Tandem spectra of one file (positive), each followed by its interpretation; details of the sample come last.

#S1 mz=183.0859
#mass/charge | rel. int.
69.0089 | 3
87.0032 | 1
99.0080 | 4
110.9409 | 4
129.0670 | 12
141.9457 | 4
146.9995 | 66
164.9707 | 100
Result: Ion formula probably C6H15O6+. Much of the strong signal is not assigned to this ion. It comes off at 852 s. Collision energy 35.

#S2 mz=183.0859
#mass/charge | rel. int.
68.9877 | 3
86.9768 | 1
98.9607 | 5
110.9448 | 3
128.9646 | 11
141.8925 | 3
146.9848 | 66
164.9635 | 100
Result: Ion formula probably C6H15O6+. Much of the strong signal is not assigned to this ion. The spectrum may be mixed. It comes off at 854 s. Collision energy 35.

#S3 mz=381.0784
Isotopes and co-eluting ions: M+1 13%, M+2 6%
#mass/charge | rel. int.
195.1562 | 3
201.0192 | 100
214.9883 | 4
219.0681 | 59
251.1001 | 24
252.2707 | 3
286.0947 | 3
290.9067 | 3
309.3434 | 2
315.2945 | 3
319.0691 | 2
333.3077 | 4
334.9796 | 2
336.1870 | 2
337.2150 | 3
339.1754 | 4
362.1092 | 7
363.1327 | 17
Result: Tentative formulas, best first: C13H21N2O7S2+ (48% of fragment height). It comes off at 865 s. Collision energy 35.

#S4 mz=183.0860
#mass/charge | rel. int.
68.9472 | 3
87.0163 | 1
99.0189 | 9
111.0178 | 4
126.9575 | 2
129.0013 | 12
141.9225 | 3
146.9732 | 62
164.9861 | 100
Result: Ion formula probably C6H15O6+. A better scan would help confirm this. Much of the strong signal is not assigned to this ion. The spectrum may be mixed. It comes off at 866 s. Collision energy 35.

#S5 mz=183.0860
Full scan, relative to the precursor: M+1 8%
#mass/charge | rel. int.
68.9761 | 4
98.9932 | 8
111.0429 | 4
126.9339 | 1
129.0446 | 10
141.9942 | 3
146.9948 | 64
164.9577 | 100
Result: Ion formula probably C6H15O6+. A better scan would help confirm this. Much of the strong signal is not assigned to this ion. It comes off at 868 s. Collision energy 35.

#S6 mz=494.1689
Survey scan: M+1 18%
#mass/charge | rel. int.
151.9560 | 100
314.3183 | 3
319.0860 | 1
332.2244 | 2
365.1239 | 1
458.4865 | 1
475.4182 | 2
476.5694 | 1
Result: Tentative formulas, best first: C20H32NO11S+ (64% of fragment height). It comes off at 869 s. Collision energy 35.

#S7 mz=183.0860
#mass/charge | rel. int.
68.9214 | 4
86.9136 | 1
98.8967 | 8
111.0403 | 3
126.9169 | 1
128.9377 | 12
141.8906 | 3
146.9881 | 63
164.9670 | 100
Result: Ion formula probably C6H15O6+. A better scan would help confirm this. Much of the strong signal is not assigned to this ion. The spectrum may be mixed. It comes off at 870 s. Collision energy 35.

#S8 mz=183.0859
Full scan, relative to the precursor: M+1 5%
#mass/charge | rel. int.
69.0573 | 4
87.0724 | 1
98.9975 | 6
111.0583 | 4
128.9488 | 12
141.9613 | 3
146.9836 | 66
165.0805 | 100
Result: Ion formula probably C6H15O6+. Much of the strong signal is not assigned to this ion. It comes off at 871 s. Collision energy 35.

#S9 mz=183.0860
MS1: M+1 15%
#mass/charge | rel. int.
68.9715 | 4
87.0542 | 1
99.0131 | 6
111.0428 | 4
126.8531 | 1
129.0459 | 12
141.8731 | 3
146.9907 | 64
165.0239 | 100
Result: Ion formula probably C6H15O6+. A better scan would help confirm this. Much of the strong signal is not assigned to this ion. It comes off at 873 s. Collision energy 35.

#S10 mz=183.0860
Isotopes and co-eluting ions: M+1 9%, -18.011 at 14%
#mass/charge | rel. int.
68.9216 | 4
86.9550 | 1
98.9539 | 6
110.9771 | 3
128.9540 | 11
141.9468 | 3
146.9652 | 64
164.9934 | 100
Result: Ion formula probably C6H15O6+. A better scan would help confirm this. Much of the strong signal is not assigned to this ion. It comes off at 875 s. Collision energy 35.

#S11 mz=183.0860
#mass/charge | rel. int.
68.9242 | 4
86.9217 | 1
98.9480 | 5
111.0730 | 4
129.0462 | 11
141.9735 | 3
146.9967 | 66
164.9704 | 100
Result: Ion formula probably C6H15O6+. Much of the strong signal is not assigned to this ion. The spectrum may be mixed. It comes off at 877 s. Collision energy 35.

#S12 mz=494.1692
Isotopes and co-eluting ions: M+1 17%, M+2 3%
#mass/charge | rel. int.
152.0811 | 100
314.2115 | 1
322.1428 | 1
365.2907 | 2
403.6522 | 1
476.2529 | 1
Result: Tentative formulas, best first: C27H28F3KNO2+ (77% of fragment height). It comes off at 878 s. Collision energy 35.

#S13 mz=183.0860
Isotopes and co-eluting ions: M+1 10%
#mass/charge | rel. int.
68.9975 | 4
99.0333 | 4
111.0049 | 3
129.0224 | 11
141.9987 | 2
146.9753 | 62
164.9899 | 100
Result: Ion formula probably C6H15O6+. A better scan would help confirm this. Much of the strong signal is not assigned to this ion. It comes off at 879 s. Collision energy 35.

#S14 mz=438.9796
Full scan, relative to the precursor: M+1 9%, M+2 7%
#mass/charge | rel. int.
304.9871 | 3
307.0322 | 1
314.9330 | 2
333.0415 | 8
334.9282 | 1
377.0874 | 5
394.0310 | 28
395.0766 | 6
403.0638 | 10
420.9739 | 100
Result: Likely inorganic or metal-containing ion. A better scan would help confirm this. It comes off at 886 s. Collision energy 35.

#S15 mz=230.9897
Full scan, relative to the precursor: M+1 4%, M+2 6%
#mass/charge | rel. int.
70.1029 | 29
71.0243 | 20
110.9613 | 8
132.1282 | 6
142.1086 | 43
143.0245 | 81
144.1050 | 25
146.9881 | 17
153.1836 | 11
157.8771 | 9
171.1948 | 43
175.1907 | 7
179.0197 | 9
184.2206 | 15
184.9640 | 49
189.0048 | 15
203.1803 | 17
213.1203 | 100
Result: By mass alone: 71.0243 C2H3N2O+. It comes off at 887 s. Collision energy 35.

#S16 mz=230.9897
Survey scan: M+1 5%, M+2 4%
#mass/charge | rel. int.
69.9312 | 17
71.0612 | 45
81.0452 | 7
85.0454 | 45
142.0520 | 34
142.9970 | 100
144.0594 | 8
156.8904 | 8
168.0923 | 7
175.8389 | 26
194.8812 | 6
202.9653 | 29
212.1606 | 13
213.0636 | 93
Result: By mass alone: 142.9970 C5H3O5+. It comes off at 890 s. Collision energy 35.

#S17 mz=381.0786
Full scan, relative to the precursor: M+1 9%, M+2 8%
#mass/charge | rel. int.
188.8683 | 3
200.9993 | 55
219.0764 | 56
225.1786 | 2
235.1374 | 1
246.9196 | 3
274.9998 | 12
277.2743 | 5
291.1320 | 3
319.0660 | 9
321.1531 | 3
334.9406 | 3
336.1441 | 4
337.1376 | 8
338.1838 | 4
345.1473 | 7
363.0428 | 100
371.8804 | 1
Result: Tentative formulas, best first: C13H21N2O7S2+ (58% of fragment height). It comes off at 918 s. Collision energy 35.

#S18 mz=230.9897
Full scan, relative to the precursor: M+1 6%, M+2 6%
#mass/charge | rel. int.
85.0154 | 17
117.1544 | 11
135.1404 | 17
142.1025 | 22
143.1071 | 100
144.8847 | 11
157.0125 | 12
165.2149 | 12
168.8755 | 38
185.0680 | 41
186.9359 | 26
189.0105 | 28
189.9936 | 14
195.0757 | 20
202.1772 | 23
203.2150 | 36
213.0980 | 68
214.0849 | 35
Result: Unassigned. It comes off at 920 s. Collision energy 35.

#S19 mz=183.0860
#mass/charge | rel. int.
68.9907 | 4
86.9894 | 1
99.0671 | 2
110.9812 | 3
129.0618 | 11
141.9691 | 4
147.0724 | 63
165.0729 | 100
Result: Ion formula probably C6H15O6+. It comes off at 935 s. Collision energy 35.

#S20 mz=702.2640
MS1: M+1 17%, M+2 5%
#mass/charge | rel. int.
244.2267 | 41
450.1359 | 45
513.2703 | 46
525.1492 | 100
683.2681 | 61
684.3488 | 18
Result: Tentative formulas, best first: C37H43ClF2NO8+ (90% of fragment height). The first would be C37H42ClF2NO8 as [M+H]+. Assuming C37H43ClF2NO8+: fragments: 513.2703 C35H39ClF+, 244.2267 C14H30NO2+. It comes off at 944 s. Collision energy 35.

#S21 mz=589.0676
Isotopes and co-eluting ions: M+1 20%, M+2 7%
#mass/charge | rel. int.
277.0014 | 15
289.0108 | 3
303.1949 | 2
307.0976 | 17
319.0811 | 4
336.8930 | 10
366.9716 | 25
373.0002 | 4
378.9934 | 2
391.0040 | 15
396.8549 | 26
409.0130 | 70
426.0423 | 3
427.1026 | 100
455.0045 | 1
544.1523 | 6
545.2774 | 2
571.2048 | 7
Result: Tentative formulas, best first: C14H27N2O19P2+ (78% of fragment height). It comes off at 944 s. Collision energy 35.

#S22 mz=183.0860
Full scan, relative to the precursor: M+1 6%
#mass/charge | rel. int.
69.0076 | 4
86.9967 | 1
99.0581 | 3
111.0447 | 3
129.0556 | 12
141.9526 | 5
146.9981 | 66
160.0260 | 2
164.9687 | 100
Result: Ion formula probably C6H15O6+. Much of the strong signal is not assigned to this ion. It comes off at 968 s. Collision energy 35.

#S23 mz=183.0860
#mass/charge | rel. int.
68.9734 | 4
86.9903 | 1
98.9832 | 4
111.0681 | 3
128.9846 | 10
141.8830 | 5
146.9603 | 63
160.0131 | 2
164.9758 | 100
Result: Likely inorganic or metal-containing ion. A better scan would help confirm this. It comes off at 970 s. Collision energy 35.

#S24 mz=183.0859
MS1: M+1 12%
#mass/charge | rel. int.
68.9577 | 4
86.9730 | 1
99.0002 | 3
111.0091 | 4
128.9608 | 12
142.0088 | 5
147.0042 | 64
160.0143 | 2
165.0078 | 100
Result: Likely inorganic or metal-containing ion. A better scan would help confirm this. It comes off at 972 s. Collision energy 35.

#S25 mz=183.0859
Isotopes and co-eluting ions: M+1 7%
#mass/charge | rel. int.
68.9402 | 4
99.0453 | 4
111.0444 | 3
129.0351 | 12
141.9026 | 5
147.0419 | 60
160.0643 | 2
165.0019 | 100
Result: Likely inorganic or metal-containing ion. A better scan would help confirm this. It comes off at 974 s. Collision energy 35.

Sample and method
Listed for the study as a whole: Petroselinum crispum, blank sample
Instrument: LTQ-FT (Thermo Fisher Scientific)
This injection: tissue: root; treatment: cultivation shelf grown, 34S labeled; organism: Petroselinum crispum; cultivar: Paramount
Study: LC-MS analysis of parsley
